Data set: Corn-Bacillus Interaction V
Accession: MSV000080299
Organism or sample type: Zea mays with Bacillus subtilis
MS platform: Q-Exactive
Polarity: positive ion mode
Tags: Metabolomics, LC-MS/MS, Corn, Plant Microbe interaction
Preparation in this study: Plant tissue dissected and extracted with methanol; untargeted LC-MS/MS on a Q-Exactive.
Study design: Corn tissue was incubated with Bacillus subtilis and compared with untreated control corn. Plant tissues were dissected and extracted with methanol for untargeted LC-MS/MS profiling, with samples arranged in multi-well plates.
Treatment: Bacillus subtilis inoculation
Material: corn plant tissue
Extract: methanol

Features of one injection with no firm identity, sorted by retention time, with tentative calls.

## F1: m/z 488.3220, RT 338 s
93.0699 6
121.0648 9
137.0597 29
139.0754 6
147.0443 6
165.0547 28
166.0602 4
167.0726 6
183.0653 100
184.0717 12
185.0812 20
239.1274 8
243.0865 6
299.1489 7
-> Ion formula probably C25H46NO8+. Another ion of the same compound would help confirm this.
Fragment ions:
- 299.1489 C15H23O6+
- 243.0865 C11H15O6+
- 239.1274 C13H19O4+
- 185.0812 C9H13O4+
- 183.0653 C9H11O4+
- 165.0547 C9H9O3+
- 147.0443 C9H7O2+
- 139.0754 C8H11O2+
- 137.0597 C8H9O2+
- 121.0648 C8H9O+
- 93.0699 C7H9+

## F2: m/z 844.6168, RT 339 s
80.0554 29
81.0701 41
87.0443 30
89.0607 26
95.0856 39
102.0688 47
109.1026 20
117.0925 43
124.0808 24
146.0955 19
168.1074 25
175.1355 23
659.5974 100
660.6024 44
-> Formula: undetermined. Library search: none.

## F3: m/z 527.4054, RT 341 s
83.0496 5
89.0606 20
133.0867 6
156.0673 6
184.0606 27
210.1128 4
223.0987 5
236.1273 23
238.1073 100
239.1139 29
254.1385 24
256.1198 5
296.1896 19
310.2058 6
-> Formula: undetermined. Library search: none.

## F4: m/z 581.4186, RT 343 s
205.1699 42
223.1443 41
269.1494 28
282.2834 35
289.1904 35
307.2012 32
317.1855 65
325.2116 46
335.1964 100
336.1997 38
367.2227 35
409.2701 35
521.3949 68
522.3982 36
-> Mass differences fit C2H4O2 to 521.3949. Ranked ion formulas (unconfirmed): C32H57N2O7+, score 0.17. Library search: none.

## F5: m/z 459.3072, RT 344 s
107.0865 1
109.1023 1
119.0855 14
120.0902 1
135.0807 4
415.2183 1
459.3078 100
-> Ion formula probably C23H48KO6+. Another ion of the same compound would help confirm this.
Fragment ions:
- 459.3078 precursor
- 135.0807 C9H11O+
- 119.0855 C9H11+
- 107.0865 C8H11+

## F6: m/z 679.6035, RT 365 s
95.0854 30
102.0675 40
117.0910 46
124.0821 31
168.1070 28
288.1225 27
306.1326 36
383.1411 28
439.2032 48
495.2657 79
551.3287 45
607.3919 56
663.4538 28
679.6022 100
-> Formula: undetermined. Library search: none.

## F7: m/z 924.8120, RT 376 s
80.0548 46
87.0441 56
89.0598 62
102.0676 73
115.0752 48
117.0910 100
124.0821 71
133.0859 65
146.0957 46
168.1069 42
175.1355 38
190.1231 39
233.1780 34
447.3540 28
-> Formula: undetermined. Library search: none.

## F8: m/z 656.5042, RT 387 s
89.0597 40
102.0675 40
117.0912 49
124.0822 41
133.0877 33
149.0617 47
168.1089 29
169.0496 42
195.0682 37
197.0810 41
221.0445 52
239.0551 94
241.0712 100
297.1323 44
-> Formula: undetermined. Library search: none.

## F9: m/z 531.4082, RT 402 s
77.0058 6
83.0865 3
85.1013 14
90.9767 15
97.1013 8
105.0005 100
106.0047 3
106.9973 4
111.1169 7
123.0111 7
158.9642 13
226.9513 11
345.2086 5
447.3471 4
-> [M+H]+ of C30H58O5S; probably CCCCCCCCCCCCOC(=O)CCSCCC(=O)OCCCCCCC(O)CCCCC or a near isomer.
Fragment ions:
- 447.3471 C25H51O4S+ (loss of C5H8O)
- 345.2086 C18H33O4S+
- 123.0111 C3H7O3S+
- 111.1169 C8H15+
- 105.0005 C3H5O2S+
- 97.1013 C7H13+
- 85.1013 C6H13+
- 77.0058 C2H5OS+
Chance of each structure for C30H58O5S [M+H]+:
- Didodecyl 3,3'-sulphinylbispropionate, CCCCCCCCCCCCOC(=O)CC[S+]([O-])CCC(=O)OCCCCCCCCCCCC 0.20
- CCCCCCCCCCCCOC(=O)CCSCC(O)C(=O)OCCCCCCCCCCCC 0.07
- CCCCCCCCCCCCOC(=O)CCSCCC(=O)OCCCCCCCCCCCCO (in silico) 0.06
- CCCCCCCCCCCCOC(=O)CCSCCC(=O)OCCCCCCC(O)CCCCC 0.05
- something else 0.62

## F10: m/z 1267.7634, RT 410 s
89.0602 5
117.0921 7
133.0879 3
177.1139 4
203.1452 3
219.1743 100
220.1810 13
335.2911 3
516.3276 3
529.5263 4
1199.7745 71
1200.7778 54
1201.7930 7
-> Formula: undetermined. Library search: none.
